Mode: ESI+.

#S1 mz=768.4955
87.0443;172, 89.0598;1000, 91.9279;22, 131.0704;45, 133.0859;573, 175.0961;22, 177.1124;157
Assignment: Ion C34H74NO17+, likely [M+NH4]+ of C34H70O17; structure open. Likely class: Organooxygen compounds. RT 187 s.
Candidates for C34H70O17 [M+NH4]+, with the chance of each: CCC(CO)(COCCOCCOCCOCCOCCOCCOCCO)COCCOCCOCCOCCOCCOCCOCCO (in silico) 7% | CCC(COCCOCCOCCOCCO)(COCCOCCOCCOCCOCCO)COCCOCCOCCOCCOCCO (in silico) 4% | none of these 89%
Peaks: 177.1124: C8H17O4+ | 133.0859: C6H13O3+ | 131.0704: C6H11O3+ | 89.0598: C4H9O2+ | 87.0443: C4H7O2+

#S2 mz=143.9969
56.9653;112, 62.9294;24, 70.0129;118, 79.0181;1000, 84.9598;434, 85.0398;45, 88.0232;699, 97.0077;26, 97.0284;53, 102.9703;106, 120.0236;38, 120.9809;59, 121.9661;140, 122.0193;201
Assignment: Fragments with one fitting formula: 97.0284 C5H5O2+, 79.0181 C5H3O+. No confident formula. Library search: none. RT 199 s.

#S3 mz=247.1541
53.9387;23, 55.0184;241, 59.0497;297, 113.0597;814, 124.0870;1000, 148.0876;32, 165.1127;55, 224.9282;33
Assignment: Fragments with one fitting formula: 124.0870 C6H10N3+, 113.0597 C6H9O2+, 59.0497 C3H7O+, 55.0184 C3H3O+. No confident formula. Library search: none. RT 201 s.

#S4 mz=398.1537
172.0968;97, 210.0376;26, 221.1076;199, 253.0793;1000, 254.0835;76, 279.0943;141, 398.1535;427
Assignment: Likely O=C(O)COCCN1CCN(C2=Nc3ccccc3Sc3ccccc32)CC1 (C21H23N3O3S, [M+H]+). Likely class: Benzothiazepines. RT 205 s.
Candidates for C21H23N3O3S [M+H]+, with the chance of each: O=C(O)COCCN1CCN(C2=Nc3ccccc3Sc3ccccc32)CC1 75% | none of these 25%
Peaks: 398.1535: C21H24N3O3S+ precursor | 279.0943: C17H15N2S+ | 253.0793: C15H13N2S+ | 221.1076: C15H13N2+ | 172.0968: C8H14NO3+

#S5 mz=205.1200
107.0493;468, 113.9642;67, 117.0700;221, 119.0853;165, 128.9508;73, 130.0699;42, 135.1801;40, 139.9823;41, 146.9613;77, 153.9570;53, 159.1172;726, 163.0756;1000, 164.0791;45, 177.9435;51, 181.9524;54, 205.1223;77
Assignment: No confident formula. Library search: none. RT 205 s.

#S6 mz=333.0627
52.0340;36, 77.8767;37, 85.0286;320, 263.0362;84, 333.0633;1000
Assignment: Likely Sulfadimethoxine, COc1cc(NS(=O)(=O)c2ccc(N)cc2)nc(OC)n1 (C12H14N4O4S, [M+Na]+). Likely class: Benzene and substituted derivatives. Another ion of the same compound would help confirm this. RT 212 s.
Peaks: 333.0633: C12H14N4NaO4S+ precursor | 85.0286: C4H5O2+

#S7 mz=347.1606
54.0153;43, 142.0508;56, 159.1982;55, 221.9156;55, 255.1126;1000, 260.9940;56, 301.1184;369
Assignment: Neutral losses: C2H6O to 301.1184. Ranked ion formulas (unconfirmed): C18H23N2O5+ (score 0.24, explains 58%). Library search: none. RT 212 s.

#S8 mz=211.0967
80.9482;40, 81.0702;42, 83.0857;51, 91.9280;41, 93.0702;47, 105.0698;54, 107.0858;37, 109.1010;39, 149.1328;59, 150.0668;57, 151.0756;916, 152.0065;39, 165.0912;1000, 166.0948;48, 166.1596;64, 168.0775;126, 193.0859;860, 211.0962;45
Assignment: [M+H]+ of C11H14O4; a weak lead is 3-(3,5-dimethoxyphenyl)propanoic acid, COc1cc(CCC(=O)O)cc(OC)c1 or something close to it. Likely class: Phenylpropanoic acids. RT 217 s.
Candidates for C11H14O4 [M+H]+, with the chance of each: 3-(3,5-dimethoxyphenyl)propanoic acid, COc1cc(CCC(=O)O)cc(OC)c1 38% | none of these 62%
Peaks: 211.0962: C11H15O4+ precursor | 193.0859: C11H13O3+ (H2O lost) | 168.0775: C9H12O3+• | 165.0912: C10H13O2+ (CH2O2 lost) | 151.0756: C9H11O2+ (C2H4O2 lost) | 105.0698: C8H9+ | 93.0702: C7H9+ | 83.0857: C6H11+ | 81.0702: C6H9+

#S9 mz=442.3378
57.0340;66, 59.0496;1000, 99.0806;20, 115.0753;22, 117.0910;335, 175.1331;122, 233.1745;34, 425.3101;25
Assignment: Likely PPG (7), CC(O)COC(C)COC(C)COC(C)COC(C)COC(C)COC(C)CO (C21H44O8, [M+NH4]+). Likely class: Organooxygen compounds. RT 226 s.
Candidates for C21H44O8 [M+NH4]+, with the chance of each: PPG (7), CC(O)COC(C)COC(C)COC(C)COC(C)COC(C)COC(C)CO 86% | CC(O)COCC(C)OCC(C)OCC(C)OCC(C)OCC(C)OCC(C)O 3% | none of these 11%
Peaks: 175.1331: C9H19O3+ | 117.0910: C6H13O2+ | 59.0496: C3H7O+ | 57.0340: C3H5O+

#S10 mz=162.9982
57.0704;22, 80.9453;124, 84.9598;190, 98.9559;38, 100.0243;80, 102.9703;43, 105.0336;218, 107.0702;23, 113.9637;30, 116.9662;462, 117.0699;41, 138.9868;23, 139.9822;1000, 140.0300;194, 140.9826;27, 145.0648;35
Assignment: Likely inorganic or metal-containing ion. RT 231 s.

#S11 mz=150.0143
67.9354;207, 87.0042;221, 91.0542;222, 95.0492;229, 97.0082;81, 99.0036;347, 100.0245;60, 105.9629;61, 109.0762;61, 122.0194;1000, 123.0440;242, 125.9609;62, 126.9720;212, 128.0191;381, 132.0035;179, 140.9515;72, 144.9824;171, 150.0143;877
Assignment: Neutral losses: H2O to 132.0035, CO to 122.0194. No confident formula. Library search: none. RT 232 s.

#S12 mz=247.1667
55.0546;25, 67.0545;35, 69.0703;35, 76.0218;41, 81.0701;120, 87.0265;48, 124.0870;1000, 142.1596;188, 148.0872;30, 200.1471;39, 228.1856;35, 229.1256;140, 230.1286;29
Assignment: The ion at 124.0870 would be the monomer if this is a proton-bound dimer. Fragments with one fitting formula: 142.1596 C9H20N+, 124.0870 C6H10N3+, 81.0701 C6H9+. Ranked ion formulas (unconfirmed): C12H19N6+ (score 0.22, explains 50%). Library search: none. RT 237 s.

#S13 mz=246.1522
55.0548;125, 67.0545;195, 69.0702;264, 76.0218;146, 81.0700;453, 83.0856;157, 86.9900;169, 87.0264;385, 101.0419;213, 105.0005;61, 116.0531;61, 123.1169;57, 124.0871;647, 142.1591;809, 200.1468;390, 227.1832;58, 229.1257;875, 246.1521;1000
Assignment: Tentatively 2-octyl-1,3-thiazolidine-4-carboxylic acid, CCCCCCCCC1NC(C(=O)O)CS1 (C12H23NO2S, [M+H]+). Likely class: Carboxylic acids and derivatives. RT 238 s.
Candidates for C12H23NO2S [M+H]+, with the chance of each: 2-octyl-1,3-thiazolidine-4-carboxylic acid, CCCCCCCCC1NC(C(=O)O)CS1 66% | 2-heptyl-2-methyl-1,3-thiazolidine-4-carboxylic acid, CCCCCCCC1(C)NC(C(=O)O)CS1 3% | none of these 31%
Peaks: 246.1521: C12H24NO2S+ precursor | 229.1257: C12H21O2S+ (NH3 lost) | 200.1468: C11H22NS+ (CH2O2 lost) | 142.1591: C9H20N+ | 123.1169: C9H15+ | 116.0531: C5H10NS+ | 105.0005: C3H5O2S+ | 101.0419: C5H9S+ | 87.0264: C4H7S+ | 86.9900: C3H3OS+ | 83.0856: C6H11+ | 81.0700: C6H9+ | 76.0218: C2H6NS+ | 69.0702: C5H9+ | 67.0545: C5H7+ | 55.0548: C4H7+

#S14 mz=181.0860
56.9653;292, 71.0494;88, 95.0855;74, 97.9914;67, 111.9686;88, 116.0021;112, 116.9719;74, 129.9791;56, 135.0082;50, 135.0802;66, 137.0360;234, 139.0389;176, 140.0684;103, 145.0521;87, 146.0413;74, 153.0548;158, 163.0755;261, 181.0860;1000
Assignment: The ion is C10H13O3+. RT 240 s.

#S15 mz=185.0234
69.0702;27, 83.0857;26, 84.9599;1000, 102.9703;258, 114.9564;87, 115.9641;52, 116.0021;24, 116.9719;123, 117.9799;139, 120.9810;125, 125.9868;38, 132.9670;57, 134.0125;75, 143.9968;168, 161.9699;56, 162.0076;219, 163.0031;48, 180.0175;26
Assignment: Likely calcium adduct ion: CaC5H9N2O3+. RT 241 s.

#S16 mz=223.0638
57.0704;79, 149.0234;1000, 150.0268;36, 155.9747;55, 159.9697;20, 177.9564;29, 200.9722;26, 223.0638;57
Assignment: Likely calcium adduct ion: CaC10H15O3+. RT 244 s.

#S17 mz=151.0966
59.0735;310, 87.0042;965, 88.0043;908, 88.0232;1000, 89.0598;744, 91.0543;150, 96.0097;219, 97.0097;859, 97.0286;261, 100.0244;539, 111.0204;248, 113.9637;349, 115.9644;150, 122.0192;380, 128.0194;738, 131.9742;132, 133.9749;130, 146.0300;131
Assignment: The ion is C6H15O4+. Some main peaks are unassigned, so the spectrum may be mixed. RT 251 s.

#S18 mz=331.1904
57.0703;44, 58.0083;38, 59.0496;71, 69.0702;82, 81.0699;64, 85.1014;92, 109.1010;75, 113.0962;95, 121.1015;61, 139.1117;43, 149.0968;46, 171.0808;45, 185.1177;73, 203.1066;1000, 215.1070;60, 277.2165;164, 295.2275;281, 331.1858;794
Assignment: Ranked ion formulas (unconfirmed): C20H27O4+ (score 0.82, explains 76%). If right, neutral C20H26O4, [M+H]+. If C20H27O4+: main product ions: 215.1070 C14H15O2+, 203.1066 C13H15O2+, 185.1177 C10H17O3+, 171.0808 C12H11O+, 149.0968 C10H13O+, 139.1117 C9H15O+, 121.1015 C9H13+, 113.0962 C7H13O+, 109.1010 C8H13+, 85.1014 C6H13+, 81.0699 C6H9+, 69.0702 C5H9+, 59.0496 C3H7O+, 57.0703 C4H9+. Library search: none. RT 254 s.

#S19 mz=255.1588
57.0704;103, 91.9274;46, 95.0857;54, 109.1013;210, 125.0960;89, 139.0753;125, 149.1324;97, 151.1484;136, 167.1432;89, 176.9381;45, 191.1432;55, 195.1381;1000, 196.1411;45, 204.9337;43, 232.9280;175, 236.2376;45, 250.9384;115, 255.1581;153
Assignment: Ion C14H23O4+, likely [M+H]+ of C14H22O4; structure open. RT 257 s.
Peaks: 255.1581: C14H23O4+ precursor | 195.1381: C12H19O2+ (C2H4O2 lost) | 191.1432: C13H19O+ (CH2O2 + H2O lost) | 167.1432: C11H19O+ (C3H4O3 lost) | 151.1484: C11H19+ | 149.1324: C11H17+ | 139.0753: C8H11O2+ | 125.0960: C8H13O+ | 109.1013: C8H13+ | 95.0857: C7H11+ | 57.0704: C4H9+

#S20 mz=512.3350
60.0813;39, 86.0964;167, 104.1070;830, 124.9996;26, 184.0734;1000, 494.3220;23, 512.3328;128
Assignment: Tentatively the lipid LPC 16:0;O (C24H50NO8P, [M+H]+). RT 258 s.
Peaks: 512.3328: C24H51NO8P+ precursor | 184.0734: C5H15NO4P+ | 104.1070: C5H14NO+ | 86.0964: C5H12N+

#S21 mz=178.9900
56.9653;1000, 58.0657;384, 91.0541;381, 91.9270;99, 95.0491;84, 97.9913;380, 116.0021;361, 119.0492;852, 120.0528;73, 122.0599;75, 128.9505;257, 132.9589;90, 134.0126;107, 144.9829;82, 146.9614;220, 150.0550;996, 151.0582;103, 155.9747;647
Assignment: Likely inorganic or metal-containing ion. RT 264 s.

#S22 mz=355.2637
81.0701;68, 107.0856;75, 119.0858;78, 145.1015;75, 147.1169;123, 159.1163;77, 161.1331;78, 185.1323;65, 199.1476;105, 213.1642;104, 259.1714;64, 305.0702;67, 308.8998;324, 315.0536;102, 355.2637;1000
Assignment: Tentative composition C24H35O2+. A better scan would help confirm this. RT 265 s.
Peaks: 355.2637: C24H35O2+ precursor | 213.1642: C16H21+ | 199.1476: C15H19+ | 185.1323: C14H17+ | 161.1331: C12H17+ | 159.1163: C12H15+ | 147.1169: C11H15+ | 145.1015: C11H13+ | 119.0858: C9H11+ | 107.0856: C8H11+ | 81.0701: C6H9+

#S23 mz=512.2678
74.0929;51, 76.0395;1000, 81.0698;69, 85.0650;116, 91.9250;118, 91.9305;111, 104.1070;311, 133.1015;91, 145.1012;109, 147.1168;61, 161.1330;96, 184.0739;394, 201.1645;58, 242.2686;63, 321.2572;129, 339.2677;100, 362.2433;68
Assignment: Fragments with one fitting formula: 161.1330 C12H17+, 147.1168 C11H15+, 145.1012 C11H13+, 133.1015 C10H13+, 104.1070 C5H14NO+, 85.0650 C5H9O+, 81.0698 C6H9+, 76.0395 C2H6NO2+. Possible markers: 104.1070 (choline). No confident formula. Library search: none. RT 266 s.

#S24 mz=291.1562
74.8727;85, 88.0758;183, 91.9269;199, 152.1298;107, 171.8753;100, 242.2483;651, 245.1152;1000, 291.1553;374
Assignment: Neutral losses: C2H6O to 245.1152, C8H13NO5 to 88.0758. Fragments with one fitting formula: 88.0758 C4H10NO+. No confident formula. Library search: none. RT 267 s.

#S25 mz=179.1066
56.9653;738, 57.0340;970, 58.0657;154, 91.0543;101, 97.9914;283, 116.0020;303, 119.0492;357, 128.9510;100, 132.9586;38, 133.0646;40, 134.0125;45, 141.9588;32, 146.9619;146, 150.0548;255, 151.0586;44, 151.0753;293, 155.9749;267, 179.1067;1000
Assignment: Ion C11H15O2+, likely [M+H]+ of C11H14O2; structure open. RT 270 s.

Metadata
Organism or sample type: Homo sapiens
MS platform: Q Exactive
Preparation in this study: DDA LC-MS/MS on Q Exactive; plasma (NIST SRM 1950) alone or spiked with PEG or swab extract.
This injection: treatment: spiked with polyethylene glycol; method: DDA, Q Exactive; material: plasma (NIST SRM 1950)
Dataset: KendrickMassFilter EvaluationDataset PUBLIC
Accession: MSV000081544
